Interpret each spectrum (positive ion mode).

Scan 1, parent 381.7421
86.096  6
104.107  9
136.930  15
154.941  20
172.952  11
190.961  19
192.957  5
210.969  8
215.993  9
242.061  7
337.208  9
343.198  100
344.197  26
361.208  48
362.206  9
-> No confident formula. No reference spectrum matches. Retention time: 8.1 min.

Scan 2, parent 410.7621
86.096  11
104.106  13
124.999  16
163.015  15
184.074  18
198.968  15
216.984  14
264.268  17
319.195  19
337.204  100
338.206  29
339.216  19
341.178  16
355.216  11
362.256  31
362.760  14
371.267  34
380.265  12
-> Mass differences fit CH4S to 362.760. No confident formula. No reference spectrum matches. Retention time: 8.3 min.

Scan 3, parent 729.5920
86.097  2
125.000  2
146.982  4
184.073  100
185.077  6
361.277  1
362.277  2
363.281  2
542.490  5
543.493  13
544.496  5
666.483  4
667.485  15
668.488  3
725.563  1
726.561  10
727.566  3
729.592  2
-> A weak lead: SM 36:2;O2, C41H81N2O6P, [M+H]+. Retention time: 8.4 min.
Peak formulas, by exact mass: 184.073 = C5H15NO4P+; 543.493 = C33H68O3P+ loss of C8H14N2O3; 729.592 = C41H82N2O6P+ precursor

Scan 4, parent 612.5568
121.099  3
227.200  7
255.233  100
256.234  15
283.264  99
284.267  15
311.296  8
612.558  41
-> Formula candidates: C37H74NO5+ (score 0.83, explains 73%). Assuming C37H74NO5+: peaks explained: 311.296 C20H39O2+, 283.264 C18H35O2+, 255.233 C16H31O2+, 227.200 C14H27O2+. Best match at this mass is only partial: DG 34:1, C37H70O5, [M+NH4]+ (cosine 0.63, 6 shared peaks). Retention time: 8.6 min.

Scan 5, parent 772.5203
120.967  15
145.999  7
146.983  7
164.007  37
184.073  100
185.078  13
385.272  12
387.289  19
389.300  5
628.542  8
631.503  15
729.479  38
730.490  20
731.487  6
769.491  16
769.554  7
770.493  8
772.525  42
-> Best ion formula, uncertain: C43H76NNaO7P+. This ion alone may not settle the call. Retention time: 8.7 min.
Peak formulas, by exact mass: 145.999 = C4H5NO3P+; 146.983 = C4H4O4P+; 164.007 = C6H5NaO4+•; 389.300 = C23H42NaO3+; 729.479 = C41H71NaO7P+ loss of C2H5N; 730.490 = C41H72NaO7P+•; 772.525 = C43H76NNaO7P+ precursor

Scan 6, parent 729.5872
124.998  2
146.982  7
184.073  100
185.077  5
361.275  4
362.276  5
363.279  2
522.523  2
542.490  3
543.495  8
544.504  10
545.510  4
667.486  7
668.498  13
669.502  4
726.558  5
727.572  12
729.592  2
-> A weak lead: SM 36:2;O2, C41H81N2O6P, [M+H]+. Retention time: 8.8 min.
Peak formulas, by exact mass: 184.073 = C5H15NO4P+; 729.592 = C41H82N2O6P+ precursor

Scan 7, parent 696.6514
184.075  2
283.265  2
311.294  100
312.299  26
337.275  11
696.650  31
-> Best ion formula, uncertain: C43H86NO5+. Retention time: 8.9 min.
Peak formulas, by exact mass: 311.294 = C20H39O2+; 337.275 = C21H37O3+; 696.650 = C43H86NO5+ precursor
Ranked candidates for C43H86NO5 [M]+: 2-hydroxyethyl-methyl-bis(2-octadecanoyloxyethyl)azanium, CCCCCCCCCCCCCCCCCC(=O)OCC[N+](C)(CCO)CCOC(=O)CCCCCCCCCCCCCCCCC, p=48%; none of these, p=52%

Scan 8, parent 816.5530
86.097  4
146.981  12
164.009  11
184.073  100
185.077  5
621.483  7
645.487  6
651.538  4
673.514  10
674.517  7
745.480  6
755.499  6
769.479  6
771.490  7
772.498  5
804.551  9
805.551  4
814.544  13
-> Best ion formula, uncertain: C47H79NO8P+. Retention time: 8.9 min.
Peak formulas, by exact mass: 184.073 = C5H15NO4P+; 745.480 = C43H70O8P+ loss of C4H9N; 755.499 = C45H72O7P+ loss of C2H7NO; 772.498 = C44H71NO8P+ loss of C3H8

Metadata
Source: Mus musculus
MS platform: impact
Preparation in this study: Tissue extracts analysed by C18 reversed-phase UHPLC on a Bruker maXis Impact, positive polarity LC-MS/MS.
Method: C18 RP-UHPLC positive maXis Impact
Treatment: GBS colonization
Material: vagina
Keywords: SEED Grants, Mouse, Metabolomics, Vaginal Microbiome
MassIVE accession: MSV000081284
